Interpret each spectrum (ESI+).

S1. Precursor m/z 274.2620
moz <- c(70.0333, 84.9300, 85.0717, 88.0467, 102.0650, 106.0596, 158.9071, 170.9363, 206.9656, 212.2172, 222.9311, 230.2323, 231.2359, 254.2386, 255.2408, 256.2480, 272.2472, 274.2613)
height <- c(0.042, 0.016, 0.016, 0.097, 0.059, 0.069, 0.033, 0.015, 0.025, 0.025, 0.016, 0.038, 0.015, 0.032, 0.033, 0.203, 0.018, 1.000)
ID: Precursor loses H2O to 256.2480. RT = 3.5 min

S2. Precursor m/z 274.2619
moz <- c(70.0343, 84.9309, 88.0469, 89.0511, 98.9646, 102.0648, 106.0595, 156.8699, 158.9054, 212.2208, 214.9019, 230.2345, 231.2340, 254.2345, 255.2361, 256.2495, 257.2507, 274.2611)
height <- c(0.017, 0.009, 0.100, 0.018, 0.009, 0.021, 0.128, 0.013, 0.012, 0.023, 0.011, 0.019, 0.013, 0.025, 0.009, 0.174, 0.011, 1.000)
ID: Precursor loses H2O to 256.2495. RT = 3.5 min

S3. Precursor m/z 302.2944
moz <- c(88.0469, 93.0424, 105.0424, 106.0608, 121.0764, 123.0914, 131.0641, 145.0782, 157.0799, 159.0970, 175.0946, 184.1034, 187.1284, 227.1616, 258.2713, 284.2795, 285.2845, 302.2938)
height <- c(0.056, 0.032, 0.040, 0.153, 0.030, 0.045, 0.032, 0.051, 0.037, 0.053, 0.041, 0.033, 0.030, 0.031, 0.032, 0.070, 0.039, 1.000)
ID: Precursor loses H2O to 284.2795. RT = 4.3 min

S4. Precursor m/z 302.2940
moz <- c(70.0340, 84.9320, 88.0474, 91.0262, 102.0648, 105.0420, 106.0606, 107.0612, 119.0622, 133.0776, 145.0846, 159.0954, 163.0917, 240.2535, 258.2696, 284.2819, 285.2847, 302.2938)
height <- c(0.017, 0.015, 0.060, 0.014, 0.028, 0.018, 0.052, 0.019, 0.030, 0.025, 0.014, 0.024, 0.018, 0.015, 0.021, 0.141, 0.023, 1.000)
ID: Precursor loses H2O to 284.2819. Small ions: 102.0648 C3H8N3O+. RT = 4.4 min

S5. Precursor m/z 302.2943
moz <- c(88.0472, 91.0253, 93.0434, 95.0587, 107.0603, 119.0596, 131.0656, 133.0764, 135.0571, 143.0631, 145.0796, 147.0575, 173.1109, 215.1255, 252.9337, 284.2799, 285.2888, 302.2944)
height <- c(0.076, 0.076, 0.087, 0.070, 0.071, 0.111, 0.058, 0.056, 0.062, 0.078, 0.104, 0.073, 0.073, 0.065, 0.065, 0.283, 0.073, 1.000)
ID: Precursor loses H2O to 284.2799. RT = 4.4 min

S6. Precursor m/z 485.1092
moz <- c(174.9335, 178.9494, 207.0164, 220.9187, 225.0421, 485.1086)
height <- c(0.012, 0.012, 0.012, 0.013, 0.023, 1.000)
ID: Tentative composition C22H22NaO11+. This scan alone may not settle the call. RT = 6.4 min

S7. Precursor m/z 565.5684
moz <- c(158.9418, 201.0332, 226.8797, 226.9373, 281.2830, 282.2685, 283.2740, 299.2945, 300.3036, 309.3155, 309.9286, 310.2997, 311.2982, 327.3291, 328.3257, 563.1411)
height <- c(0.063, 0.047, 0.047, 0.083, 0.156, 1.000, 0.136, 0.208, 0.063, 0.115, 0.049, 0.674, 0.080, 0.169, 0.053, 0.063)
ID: Formula candidates: C36H73N2O2+ 0.16. RT = 7.1 min

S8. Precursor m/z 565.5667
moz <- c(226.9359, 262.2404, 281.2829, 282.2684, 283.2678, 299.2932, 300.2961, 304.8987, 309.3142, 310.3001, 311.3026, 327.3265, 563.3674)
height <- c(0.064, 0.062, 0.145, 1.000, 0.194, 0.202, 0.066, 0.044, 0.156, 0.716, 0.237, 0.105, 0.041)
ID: Formula candidates: C36H73N2O2+ 0.11. RT = 7.1 min

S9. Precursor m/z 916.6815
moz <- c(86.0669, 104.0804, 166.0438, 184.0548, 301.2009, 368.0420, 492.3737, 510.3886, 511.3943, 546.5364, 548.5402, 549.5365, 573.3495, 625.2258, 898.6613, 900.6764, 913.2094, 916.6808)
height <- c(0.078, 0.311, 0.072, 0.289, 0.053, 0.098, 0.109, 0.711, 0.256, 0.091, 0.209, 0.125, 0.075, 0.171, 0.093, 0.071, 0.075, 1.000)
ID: Precursor loses H2O to 898.6613. Small ions: 104.0804 C3H10N3O+. RT = 7.1 min

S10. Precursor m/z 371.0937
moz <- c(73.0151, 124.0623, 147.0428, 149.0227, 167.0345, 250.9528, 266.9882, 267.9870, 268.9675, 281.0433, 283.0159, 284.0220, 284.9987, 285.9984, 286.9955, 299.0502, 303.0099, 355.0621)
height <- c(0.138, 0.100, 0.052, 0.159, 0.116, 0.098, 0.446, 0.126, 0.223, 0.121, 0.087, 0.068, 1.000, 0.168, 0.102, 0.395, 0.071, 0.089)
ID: Probably not a sample metabolite as such: iron adduct ion, FeC14H23N2O6+. This scan alone may not settle the call. RT = 7.2 min

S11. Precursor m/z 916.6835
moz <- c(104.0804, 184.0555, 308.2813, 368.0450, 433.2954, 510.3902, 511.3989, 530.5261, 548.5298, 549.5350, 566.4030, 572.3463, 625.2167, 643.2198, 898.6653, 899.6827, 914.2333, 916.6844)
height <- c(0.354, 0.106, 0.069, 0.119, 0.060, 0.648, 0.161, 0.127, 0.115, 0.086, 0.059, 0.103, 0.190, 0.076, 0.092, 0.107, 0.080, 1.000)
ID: Precursor loses H2O to 898.6653. Small ions: 104.0804 C3H10N3O+. RT = 7.2 min

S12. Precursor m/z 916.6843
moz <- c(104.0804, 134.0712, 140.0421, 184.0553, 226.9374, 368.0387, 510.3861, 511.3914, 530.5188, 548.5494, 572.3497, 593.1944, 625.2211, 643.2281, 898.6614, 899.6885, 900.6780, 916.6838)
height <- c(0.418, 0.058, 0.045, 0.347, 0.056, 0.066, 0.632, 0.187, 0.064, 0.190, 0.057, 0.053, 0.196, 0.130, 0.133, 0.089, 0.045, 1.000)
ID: Precursor loses H2O to 898.6614. Small ions: 104.0804 C3H10N3O+. RT = 7.3 min

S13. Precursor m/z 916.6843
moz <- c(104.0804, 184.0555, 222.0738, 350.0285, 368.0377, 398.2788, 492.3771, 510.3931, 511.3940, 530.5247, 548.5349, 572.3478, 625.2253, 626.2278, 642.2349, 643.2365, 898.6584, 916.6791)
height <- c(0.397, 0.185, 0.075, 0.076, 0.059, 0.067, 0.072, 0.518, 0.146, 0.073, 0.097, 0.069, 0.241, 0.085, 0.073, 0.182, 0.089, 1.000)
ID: Small ions: 104.0804 C3H10N3O+. RT = 7.6 min

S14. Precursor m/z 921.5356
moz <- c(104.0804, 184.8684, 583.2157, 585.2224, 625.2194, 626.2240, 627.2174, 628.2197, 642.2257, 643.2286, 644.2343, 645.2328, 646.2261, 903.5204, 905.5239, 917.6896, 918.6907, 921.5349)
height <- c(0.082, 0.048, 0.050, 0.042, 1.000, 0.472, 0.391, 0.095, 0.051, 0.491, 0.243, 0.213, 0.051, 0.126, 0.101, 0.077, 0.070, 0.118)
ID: Precursor loses H2O to 903.5204. Small ions: 104.0804 C3H10N3O+. RT = 8.0 min

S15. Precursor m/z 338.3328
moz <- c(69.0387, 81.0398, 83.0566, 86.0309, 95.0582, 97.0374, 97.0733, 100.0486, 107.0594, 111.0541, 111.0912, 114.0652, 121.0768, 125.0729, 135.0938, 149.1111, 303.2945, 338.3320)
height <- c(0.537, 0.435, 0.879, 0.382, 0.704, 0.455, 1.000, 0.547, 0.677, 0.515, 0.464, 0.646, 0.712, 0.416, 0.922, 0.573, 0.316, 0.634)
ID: Precursor loses H2O + NH3 to 303.2945. Small ions: 114.0652 C4H8N3O+. RT = 8.0 min

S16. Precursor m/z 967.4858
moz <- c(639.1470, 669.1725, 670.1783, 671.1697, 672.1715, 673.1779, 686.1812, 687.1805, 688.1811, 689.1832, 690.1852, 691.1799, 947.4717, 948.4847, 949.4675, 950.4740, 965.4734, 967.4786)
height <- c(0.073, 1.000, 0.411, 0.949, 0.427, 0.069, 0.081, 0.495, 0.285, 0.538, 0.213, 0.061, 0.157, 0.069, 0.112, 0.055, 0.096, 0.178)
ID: Precursor loses H2O to 949.4675, HF to 947.4717. RT = 9.6 min

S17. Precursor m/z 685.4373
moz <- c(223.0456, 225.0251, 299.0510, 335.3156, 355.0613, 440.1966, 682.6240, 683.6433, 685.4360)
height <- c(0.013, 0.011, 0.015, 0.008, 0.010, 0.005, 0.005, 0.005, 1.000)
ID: Ion formula C42H63NaO4P+; adduct and structure open. This ion alone may not settle the call. RT = 10.1 min

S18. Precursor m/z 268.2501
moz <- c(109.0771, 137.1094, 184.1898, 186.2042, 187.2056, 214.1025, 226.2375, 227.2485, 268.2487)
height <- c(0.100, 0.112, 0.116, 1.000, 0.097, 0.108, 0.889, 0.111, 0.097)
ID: Precursor loses C2H2O to 226.2375. Small ions: 109.0771 C6H9N2+. RT = 12.1 min

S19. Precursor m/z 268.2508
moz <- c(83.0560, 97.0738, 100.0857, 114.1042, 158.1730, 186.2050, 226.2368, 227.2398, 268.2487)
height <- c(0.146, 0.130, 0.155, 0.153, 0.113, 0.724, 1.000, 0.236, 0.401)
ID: Precursor loses C2H2O to 226.2368. RT = 12.1 min

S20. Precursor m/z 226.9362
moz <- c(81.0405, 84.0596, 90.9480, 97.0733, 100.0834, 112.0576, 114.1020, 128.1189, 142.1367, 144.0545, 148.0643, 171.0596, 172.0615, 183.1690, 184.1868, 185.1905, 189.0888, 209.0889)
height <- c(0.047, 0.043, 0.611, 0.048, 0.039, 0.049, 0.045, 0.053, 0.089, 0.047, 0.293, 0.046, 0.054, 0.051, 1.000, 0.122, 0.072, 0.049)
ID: Reads as inorganic or metal-containing ion. This scan alone may not settle the call. RT = 12.2 min

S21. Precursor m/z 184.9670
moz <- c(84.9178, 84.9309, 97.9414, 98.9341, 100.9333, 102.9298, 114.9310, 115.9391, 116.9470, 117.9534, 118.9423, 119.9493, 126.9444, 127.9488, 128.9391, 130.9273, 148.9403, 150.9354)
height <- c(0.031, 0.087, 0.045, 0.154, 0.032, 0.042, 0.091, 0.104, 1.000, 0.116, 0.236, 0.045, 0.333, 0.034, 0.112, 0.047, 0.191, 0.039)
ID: Reads as inorganic or metal-containing ion. RT = 12.3 min

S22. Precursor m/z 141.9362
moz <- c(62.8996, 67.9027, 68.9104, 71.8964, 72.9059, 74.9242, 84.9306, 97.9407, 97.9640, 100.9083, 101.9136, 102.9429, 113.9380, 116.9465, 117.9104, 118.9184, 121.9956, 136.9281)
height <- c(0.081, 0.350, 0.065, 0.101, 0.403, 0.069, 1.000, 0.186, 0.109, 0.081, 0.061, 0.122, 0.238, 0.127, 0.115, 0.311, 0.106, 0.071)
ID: Reads as inorganic or metal-containing ion. RT = 12.4 min

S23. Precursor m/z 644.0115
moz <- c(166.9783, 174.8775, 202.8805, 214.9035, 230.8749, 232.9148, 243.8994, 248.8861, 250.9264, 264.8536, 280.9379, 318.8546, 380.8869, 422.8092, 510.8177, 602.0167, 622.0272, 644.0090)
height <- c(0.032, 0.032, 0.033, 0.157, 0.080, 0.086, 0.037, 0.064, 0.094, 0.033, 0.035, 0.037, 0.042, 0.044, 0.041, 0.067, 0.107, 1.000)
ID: Reads as inorganic or metal-containing ion. This scan alone may not settle the call. RT = 12.4 min

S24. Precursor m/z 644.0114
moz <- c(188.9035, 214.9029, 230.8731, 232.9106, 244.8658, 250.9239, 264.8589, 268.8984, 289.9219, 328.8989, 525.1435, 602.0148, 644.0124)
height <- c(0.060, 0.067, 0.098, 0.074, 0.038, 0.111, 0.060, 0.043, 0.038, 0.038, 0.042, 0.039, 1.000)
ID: Reads as inorganic or metal-containing ion. This scan alone may not settle the call. RT = 12.5 min

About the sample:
Instrument: maXis
Method: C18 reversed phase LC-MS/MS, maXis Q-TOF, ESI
Run type: blank
Data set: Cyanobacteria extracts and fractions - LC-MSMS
